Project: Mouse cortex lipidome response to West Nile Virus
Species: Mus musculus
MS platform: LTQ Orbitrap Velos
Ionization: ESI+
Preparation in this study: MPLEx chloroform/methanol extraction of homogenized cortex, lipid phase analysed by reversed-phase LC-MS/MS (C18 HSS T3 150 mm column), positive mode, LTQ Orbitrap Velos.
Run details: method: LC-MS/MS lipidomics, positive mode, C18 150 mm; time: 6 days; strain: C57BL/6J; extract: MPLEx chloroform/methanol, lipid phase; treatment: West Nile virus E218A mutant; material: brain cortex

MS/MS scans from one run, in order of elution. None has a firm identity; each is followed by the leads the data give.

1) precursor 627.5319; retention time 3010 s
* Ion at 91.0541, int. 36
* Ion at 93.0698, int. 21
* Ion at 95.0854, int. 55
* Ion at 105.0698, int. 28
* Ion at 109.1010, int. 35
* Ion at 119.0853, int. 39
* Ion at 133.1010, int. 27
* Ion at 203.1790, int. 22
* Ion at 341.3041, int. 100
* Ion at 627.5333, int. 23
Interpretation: Tentative composition C41H71O4+.
Peak formulas, by exact mass: 91.0541 = C7H7+ | 93.0698 = C7H9+ | 95.0854 = C7H11+ | 105.0698 = C8H9+ | 109.1010 = C8H13+ | 119.0853 = C9H11+ | 133.1010 = C10H13+ | 203.1790 = C15H23+ | 341.3041 = C21H41O3+ | 627.5333 = precursor

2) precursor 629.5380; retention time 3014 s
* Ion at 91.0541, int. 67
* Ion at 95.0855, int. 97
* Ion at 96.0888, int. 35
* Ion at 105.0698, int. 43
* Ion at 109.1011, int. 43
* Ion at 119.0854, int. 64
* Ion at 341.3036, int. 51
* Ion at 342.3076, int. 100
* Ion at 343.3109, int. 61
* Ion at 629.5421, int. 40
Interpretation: Tentative composition C41H71O4+. The selected precursor is its M+2 isotope peak.

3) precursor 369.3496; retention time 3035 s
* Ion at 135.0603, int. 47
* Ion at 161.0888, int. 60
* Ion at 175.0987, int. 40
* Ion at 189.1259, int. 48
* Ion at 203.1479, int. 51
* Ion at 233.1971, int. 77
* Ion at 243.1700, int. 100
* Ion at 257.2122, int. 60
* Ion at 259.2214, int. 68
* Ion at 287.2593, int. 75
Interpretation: The ion is C27H45+. A better scan would help confirm this. Much of the strong signal is not assigned to this ion.

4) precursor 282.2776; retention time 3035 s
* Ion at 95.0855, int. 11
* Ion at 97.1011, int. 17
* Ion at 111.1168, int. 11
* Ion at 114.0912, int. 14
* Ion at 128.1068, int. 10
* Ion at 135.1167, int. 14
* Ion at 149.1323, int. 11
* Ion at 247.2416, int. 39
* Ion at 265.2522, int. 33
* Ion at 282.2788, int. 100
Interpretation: A weak lead: FA 18:1 amide, C18H35NO, [M+H]+.
Peak formulas, by exact mass: 95.0855 = C7H11+ | 97.1011 = C7H13+ | 111.1168 = C8H15+ | 114.0912 = C6H12NO+ | 128.1068 = C7H14NO+ | 135.1167 = C10H15+ | 149.1323 = C11H17+ | 247.2416 = C18H31+ (H2O + NH3 lost) | 265.2522 = C18H33O+ (NH3 lost) | 282.2788 = precursor

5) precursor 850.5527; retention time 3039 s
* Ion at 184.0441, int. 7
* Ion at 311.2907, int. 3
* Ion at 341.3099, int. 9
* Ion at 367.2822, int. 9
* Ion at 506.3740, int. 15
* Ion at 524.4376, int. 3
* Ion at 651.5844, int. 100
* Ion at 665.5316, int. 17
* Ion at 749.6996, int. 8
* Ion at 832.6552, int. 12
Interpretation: Tentative composition C45H82NNaO10P+. Another ion of the same compound would help confirm this.
Peak formulas, by exact mass: 367.2822 = C20H40NaO4+ | 665.5316 = C38H74NaO7+

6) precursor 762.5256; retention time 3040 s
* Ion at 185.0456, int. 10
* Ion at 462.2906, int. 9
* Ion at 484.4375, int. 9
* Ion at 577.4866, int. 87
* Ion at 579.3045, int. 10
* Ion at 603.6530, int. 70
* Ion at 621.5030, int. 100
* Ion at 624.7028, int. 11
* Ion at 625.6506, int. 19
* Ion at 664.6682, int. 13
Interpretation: A weak lead: PS 34:1, C40H76NO10P, [M+H]+.
Peak formulas, by exact mass: 484.4375 = C29H58NO4+ | 577.4866 = C39H63NO2+• | 621.5030 = C38H70O4P+

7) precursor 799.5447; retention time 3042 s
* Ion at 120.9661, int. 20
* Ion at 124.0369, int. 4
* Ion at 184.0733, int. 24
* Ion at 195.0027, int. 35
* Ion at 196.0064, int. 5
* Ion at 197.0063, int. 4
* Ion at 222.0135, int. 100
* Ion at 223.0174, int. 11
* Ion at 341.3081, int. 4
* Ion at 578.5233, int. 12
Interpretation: Tentative composition C44H80O10P+. Another ion of the same compound would help confirm this.
Peak formulas, by exact mass: 184.0733 = C9H12O4+•

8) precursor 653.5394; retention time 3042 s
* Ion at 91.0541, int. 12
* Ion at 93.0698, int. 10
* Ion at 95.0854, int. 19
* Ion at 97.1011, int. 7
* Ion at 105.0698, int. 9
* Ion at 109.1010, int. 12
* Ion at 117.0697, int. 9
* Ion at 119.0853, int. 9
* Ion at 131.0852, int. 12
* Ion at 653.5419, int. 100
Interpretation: Small ions: 131.0852 C10H11+, 119.0853 C9H11+, 117.0697 C9H9+, 109.1010 C8H13+, 105.0698 C8H9+, 97.1011 C7H13+, 95.0854 C7H11+, 93.0698 C7H9+, 91.0541 C7H7+. Formula: undetermined. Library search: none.

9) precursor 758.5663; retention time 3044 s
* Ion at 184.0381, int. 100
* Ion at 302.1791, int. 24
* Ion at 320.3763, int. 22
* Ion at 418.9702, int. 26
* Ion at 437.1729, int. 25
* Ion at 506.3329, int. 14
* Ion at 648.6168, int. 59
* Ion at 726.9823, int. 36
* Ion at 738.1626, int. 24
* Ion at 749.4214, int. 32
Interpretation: The ion is C42H81NO8P+. A better scan would help confirm this.

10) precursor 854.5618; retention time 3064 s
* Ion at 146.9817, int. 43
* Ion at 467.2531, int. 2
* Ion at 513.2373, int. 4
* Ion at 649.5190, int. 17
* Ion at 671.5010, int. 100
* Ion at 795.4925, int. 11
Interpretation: Ion C48H82NNaO8P+, likely [M+Na]+ of C48H82NO8P; structure open. Likely class: Glycerophospholipids.
Peak formulas, by exact mass: 146.9817 = C2H5NaO4P+ | 795.4925 = C45H73NaO8P+ (C3H9N lost)

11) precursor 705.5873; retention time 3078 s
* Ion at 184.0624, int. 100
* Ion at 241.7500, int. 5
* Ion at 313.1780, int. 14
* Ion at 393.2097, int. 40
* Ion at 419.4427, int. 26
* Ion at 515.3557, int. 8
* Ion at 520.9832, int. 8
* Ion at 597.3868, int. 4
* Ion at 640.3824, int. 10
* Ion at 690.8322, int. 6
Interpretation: Tentative composition C39H82N2O6P+.

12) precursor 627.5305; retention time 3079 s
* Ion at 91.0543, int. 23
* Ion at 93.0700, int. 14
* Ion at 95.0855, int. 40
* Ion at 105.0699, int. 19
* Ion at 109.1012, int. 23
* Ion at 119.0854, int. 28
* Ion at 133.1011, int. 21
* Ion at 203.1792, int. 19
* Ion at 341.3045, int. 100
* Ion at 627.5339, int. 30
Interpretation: Tentative composition C41H71O4+.
Peak formulas, by exact mass: 91.0543 = C7H7+ | 93.0700 = C7H9+ | 95.0855 = C7H11+ | 105.0699 = C8H9+ | 109.1012 = C8H13+ | 119.0854 = C9H11+ | 133.1011 = C10H13+ | 203.1792 = C15H23+ | 341.3045 = C21H41O3+ | 627.5339 = precursor

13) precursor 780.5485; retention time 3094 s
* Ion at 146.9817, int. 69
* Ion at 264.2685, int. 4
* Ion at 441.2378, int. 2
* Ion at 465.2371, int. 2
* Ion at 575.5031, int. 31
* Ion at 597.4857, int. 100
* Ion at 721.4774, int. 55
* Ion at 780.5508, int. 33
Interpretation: Ion C42H80NNaO8P+, likely [M+Na]+ of C42H80NO8P; structure open. Likely class: Glycerophospholipids.
Peak formulas, by exact mass: 146.9817 = C2H5NaO4P+ | 264.2685 = C18H34N+ | 721.4774 = C39H71NaO8P+ (C3H9N lost) | 780.5508 = precursor

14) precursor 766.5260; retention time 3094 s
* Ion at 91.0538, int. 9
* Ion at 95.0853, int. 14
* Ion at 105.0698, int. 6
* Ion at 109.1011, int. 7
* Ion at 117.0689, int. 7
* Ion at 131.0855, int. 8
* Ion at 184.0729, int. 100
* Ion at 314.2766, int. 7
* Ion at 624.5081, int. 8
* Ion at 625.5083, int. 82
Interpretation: Tentative composition C43H75NO8P+. The selected precursor is its M+2 isotope peak.

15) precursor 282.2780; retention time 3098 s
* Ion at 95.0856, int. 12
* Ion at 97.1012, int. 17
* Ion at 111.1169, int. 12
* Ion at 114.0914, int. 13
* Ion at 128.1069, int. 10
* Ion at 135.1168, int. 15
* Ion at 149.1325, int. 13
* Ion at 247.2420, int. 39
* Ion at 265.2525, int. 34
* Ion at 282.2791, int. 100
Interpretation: A weak lead: FA 18:1 amide, C18H35NO, [M+H]+.
Peak formulas, by exact mass: 95.0856 = C7H11+ | 97.1012 = C7H13+ | 111.1169 = C8H15+ | 114.0914 = C6H12NO+ | 128.1069 = C7H14NO+ | 135.1168 = C10H15+ | 149.1325 = C11H17+ | 247.2420 = C18H31+ (H2O + NH3 lost) | 265.2525 = C18H33O+ (NH3 lost) | 282.2791 = precursor

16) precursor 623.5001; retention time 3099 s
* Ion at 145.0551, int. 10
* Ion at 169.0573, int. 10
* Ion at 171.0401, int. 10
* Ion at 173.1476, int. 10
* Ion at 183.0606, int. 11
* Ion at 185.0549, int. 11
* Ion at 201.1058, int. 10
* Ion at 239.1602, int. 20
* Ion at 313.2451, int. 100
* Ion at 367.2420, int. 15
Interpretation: The ion is C41H67O4+. A better scan would help confirm this. Much of the strong signal is not assigned to this ion.

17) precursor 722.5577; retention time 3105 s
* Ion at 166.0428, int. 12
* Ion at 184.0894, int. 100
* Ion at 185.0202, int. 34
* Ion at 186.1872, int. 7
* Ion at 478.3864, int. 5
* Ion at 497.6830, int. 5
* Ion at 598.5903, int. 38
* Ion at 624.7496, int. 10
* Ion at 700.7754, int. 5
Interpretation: Tentative composition C39H79NO8P+. The selected precursor is its M+2 isotope peak.

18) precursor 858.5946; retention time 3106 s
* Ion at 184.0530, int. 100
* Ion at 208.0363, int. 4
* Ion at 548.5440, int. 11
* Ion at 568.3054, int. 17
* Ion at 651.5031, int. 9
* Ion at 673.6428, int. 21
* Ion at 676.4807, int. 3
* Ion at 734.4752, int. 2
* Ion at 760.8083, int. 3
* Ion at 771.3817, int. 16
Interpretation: A weak lead: PC 42:8, C50H84NO8P, [M+H]+. A better scan would help confirm this.
Peak formulas, by exact mass: 208.0363 = C6H11NO5P+ | 568.3054 = C29H47NO8P+

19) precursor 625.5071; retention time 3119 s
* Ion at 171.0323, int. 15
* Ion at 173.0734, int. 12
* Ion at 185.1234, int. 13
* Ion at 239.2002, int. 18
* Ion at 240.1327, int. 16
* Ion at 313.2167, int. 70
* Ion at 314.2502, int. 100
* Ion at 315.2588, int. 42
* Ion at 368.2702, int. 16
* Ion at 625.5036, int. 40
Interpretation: Tentative composition C41H67O4+. The selected precursor is its M+2 isotope peak.

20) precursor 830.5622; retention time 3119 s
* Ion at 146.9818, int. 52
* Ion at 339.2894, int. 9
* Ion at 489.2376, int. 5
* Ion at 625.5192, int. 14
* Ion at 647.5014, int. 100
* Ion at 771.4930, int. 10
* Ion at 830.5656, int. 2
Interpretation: Ion C46H82NNaO8P+, likely [M+Na]+ of C46H82NO8P; structure open. Likely class: Glycerophospholipids.
Peak formulas, by exact mass: 146.9818 = C2H5NaO4P+ | 339.2894 = C21H39O3+ | 489.2376 = C25H39NaO6P+ | 771.4930 = C43H73NaO8P+ (C3H9N lost) | 830.5656 = precursor

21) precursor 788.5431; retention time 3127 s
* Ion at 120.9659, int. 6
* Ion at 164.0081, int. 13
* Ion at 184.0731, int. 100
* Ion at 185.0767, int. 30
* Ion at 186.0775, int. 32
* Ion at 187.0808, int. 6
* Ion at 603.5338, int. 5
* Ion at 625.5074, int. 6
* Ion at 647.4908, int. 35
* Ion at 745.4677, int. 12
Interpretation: Probably PS 36:2, C42H78NO10P, as [M+H]+.
Peak formulas, by exact mass: 184.0731 = C5H15NO4P+ | 603.5338 = C39H71O4+ | 647.4908 = C39H67O7+

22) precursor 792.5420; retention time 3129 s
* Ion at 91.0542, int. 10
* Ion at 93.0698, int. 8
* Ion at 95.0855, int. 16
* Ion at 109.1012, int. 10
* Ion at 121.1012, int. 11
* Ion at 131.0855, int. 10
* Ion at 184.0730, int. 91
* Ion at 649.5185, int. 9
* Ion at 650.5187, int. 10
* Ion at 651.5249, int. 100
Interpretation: Losses from the precursor: C2H8NO4P to 651.5249. Small ions: 131.0855 C10H11+, 121.1012 C9H13+, 109.1012 C8H13+, 95.0855 C7H11+, 93.0698 C7H9+, 91.0542 C7H7+. Formula: undetermined. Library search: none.

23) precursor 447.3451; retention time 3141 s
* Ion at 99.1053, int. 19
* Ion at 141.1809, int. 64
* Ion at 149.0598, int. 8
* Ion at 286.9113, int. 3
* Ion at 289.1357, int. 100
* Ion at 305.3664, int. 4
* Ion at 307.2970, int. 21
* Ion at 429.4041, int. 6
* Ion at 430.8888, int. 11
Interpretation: Tentative composition C28H47O4+. A better scan would help confirm this. Much of the strong signal is not assigned to this ion.

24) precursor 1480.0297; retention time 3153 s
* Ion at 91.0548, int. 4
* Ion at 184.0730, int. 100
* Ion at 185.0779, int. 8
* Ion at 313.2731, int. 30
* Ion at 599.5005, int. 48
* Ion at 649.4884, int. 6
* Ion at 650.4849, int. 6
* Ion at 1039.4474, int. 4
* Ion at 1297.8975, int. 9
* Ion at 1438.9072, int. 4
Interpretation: Probably PE 36:4, C41H74NO8P, as [2M+H]+. Another ion of the same compound would help confirm this.
Peak formulas, by exact mass: 91.0548 = C7H7+ | 184.0730 = C5H15NO4P+ | 313.2731 = C19H37O3+

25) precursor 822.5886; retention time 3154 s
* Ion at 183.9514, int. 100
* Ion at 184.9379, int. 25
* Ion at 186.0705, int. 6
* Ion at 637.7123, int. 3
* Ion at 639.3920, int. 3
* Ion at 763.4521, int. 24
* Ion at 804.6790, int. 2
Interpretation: Tentative composition C47H83NO8P+. The selected precursor is its M+2 isotope peak.

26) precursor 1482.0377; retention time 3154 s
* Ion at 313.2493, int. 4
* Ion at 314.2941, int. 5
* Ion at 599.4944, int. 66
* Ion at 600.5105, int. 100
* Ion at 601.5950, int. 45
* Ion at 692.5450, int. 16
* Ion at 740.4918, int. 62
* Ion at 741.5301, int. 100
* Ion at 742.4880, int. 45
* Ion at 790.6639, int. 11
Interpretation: Tentative composition C83H151O17P2+. Much of the strong signal is not assigned to this ion.

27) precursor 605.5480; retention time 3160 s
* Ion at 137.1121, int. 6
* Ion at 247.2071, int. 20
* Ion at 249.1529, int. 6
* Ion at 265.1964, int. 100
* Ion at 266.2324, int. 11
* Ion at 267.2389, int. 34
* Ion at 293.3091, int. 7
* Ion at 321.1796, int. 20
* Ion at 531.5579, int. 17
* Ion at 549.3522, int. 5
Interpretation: Tentative composition C39H73O4+.

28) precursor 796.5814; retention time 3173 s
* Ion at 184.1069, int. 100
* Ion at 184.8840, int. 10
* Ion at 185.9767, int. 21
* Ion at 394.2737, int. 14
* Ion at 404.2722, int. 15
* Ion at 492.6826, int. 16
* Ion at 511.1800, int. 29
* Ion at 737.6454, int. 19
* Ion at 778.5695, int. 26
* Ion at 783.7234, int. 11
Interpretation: Tentative composition C45H83NO8P+. A better scan would help confirm this.

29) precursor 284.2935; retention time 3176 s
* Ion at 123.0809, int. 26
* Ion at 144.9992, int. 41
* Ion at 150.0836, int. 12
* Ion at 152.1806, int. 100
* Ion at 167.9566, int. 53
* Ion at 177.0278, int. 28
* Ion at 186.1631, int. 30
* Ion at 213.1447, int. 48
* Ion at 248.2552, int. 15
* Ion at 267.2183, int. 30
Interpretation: Tentative composition C18H38NO+.

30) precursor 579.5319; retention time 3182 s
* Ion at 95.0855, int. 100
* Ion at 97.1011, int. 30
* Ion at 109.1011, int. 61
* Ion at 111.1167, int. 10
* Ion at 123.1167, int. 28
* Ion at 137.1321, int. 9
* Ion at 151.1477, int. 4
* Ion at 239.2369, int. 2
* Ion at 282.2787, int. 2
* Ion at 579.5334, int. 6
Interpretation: Tentative composition C37H71O4+.
Peak formulas, by exact mass: 95.0855 = C7H11+ | 97.1011 = C7H13+ | 109.1011 = C8H13+ | 111.1167 = C8H15+ | 123.1167 = C9H15+ | 137.1321 = C10H17+ | 579.5334 = precursor
